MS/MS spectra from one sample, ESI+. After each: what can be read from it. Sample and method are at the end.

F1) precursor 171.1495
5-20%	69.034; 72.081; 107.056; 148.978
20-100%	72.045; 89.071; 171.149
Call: Likely formula C9H18N2O ([M+H]+, ion C9H19N2O+). Confidence 0.88. Retention time: 124 s.
Candidates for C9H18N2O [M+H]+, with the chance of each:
3-Cyclohexyl-1,1-dimethylurea, CN(C)C(=O)NC1CCCCC1, p=0.27
other, p=0.73
Peaks:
171.149 C9H19N2O+ precursor
89.071 C3H9N2O+
72.081 C4H10N+
72.045 C3H6NO+
69.034 C4H5O+

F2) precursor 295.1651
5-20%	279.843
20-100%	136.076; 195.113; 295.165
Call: Likely formula C15H22N2O4 ([M+H]+, ion C15H23N2O4+). Confidence 0.84. Retention time: 117 s.
Candidates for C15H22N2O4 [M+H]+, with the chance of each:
methyl 4-amino-N-(tert-butoxycarbonyl)phenylalaninate, COC(=O)C(Cc1ccc(N)cc1)NC(=O)OC(C)(C)C, p=0.10
other, p=0.90
Peaks:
295.165 C15H23N2O4+ precursor
195.113 C10H15N2O2+
136.076 C8H10NO+

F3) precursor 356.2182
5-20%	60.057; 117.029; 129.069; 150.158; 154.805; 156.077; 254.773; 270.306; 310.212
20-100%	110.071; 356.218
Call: Likely formula C17H29N3O5 ([M+H]+, ion C17H30N3O5+). Likely class: Carboxylic acids and derivatives. A better scan would help confirm this. Confidence 0.80. Retention time: 118 s.
Peaks:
356.218 C17H30N3O5+ precursor
310.212 C16H28N3O3+
156.077 C6H10N3O2+
129.069 C10H9+
117.029 C3H5N2O3+
110.071 C5H8N3+

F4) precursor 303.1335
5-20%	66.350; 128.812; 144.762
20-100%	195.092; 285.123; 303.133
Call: Best ion formula, uncertain: C16H19N2O4+. A better scan would help confirm this. Confidence 0.86. Retention time: 130 s.
Peaks:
303.133 C16H19N2O4+ precursor
285.123 C16H17N2O3+
195.092 C13H11N2+

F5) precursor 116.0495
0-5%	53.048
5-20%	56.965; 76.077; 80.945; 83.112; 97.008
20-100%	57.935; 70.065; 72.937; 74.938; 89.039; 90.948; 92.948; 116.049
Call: Best ion formula, uncertain: C8H6N+. This ion alone may not settle the call. Some main peaks are unassigned, so the spectrum may be mixed. Retention time: 99 s.

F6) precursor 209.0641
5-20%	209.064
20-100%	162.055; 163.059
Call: Composition C10H10NO4+; not identified further. What was isolated is the M+1 isotope of that ion. Retention time: 95 s.

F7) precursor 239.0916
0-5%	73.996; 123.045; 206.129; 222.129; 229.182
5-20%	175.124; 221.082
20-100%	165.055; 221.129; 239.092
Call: Best ion formula, uncertain: C12H15O5+. The call may need more than this one scan. Confidence 0.84. Retention time: 130 s.
Peaks:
239.092 C12H15O5+ precursor
221.082 C12H13O4+
165.055 C9H9O3+

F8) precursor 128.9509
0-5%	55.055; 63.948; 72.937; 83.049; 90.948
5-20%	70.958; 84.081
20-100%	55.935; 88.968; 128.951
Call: Likely inorganic or metal-containing ion. Confidence 0.80. Retention time: 124 s.

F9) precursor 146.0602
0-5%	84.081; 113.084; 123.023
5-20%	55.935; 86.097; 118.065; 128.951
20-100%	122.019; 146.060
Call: Best ion formula, uncertain: C9H8NO+. A better scan would help confirm this. Retention time: 124 s.

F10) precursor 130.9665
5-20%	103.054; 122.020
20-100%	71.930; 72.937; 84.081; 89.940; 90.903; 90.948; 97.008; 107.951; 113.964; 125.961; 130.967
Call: Likely inorganic or metal-containing ion. Confidence 0.80. Retention time: 118 s.

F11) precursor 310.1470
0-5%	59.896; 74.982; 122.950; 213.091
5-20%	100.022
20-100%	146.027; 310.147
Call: Best ion formula, uncertain: C16H24NO3S+. Confidence 0.51. Retention time: 116 s.
Candidates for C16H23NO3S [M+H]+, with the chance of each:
CCC(C)(C)c1ccc(OCC2NC(C(=O)O)CS2)cc1, p=0.16
Cc1ccc(C(C)(C)C)c(OCC2NC(C(=O)O)CS2)c1, p=0.06
other, p=0.78
Peaks:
310.147 C16H24NO3S+ precursor
213.091 C14H13O2+
146.027 C5H8NO2S+
100.022 C4H6NS+

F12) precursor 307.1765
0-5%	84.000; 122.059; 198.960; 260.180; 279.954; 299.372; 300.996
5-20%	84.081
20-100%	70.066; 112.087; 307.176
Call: Best ion formula, uncertain: C15H23N4O3+. A better scan would help confirm this. Confidence 0.70. Retention time: 123 s.
Peaks:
307.176 C15H23N4O3+ precursor
112.087 C5H10N3+
84.081 C5H10N+
70.066 C4H8N+

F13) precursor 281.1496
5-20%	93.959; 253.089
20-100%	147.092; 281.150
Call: Best ion formula, uncertain: C14H21N2O4+. A better scan would help confirm this. Confidence 0.74. Retention time: 134 s.
Peaks:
281.150 C14H21N2O4+ precursor
147.092 C9H11N2+

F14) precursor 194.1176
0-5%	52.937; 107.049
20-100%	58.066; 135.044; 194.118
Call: Tentatively (4-carboxyphenyl)methyl-trimethylazanium, C[N+](C)(C)Cc1ccc(C(=O)O)cc1 (C11H16NO2, [M]+). Confidence 0.58. Retention time: 96 s.
Candidates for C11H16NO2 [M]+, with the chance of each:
(4-carboxyphenyl)methyl-trimethylazanium, C[N+](C)(C)Cc1ccc(C(=O)O)cc1, p=0.58
(3-carboxyphenyl)methyl-trimethylazanium, C[N+](C)(C)Cc1cccc(C(=O)O)c1, p=0.06
other, p=0.36
Peaks:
194.118 C11H16NO2+ precursor
135.044 C8H7O2+
58.066 C3H8N+

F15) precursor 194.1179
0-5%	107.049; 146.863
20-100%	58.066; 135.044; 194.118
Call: Tentatively (4-carboxyphenyl)methyl-trimethylazanium, C[N+](C)(C)Cc1ccc(C(=O)O)cc1 (C11H16NO2, [M]+). Confidence 0.58. Retention time: 126 s.
Candidates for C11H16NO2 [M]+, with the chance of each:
(4-carboxyphenyl)methyl-trimethylazanium, C[N+](C)(C)Cc1ccc(C(=O)O)cc1, p=0.58
(3-carboxyphenyl)methyl-trimethylazanium, C[N+](C)(C)Cc1cccc(C(=O)O)c1, p=0.06
other, p=0.36
Peaks:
194.118 C11H16NO2+ precursor
135.044 C8H7O2+
107.049 C7H7O+
58.066 C3H8N+

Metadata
Sample origin: Mus musculus
Mass spectrometer: Q Exactive
Material: feces
Social defeat: SHC
Strain: C57BL/6N
Latitude and longitude as deposited: 40.10 N, 107.25 W
Time: day 62
Setting: normal light:dark cycle
Treatment: heat-killed Mycobacterium vaccae immunization (vs vehicle)
Method: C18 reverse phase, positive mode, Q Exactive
Project: ONR Primary - Stool
MassIVE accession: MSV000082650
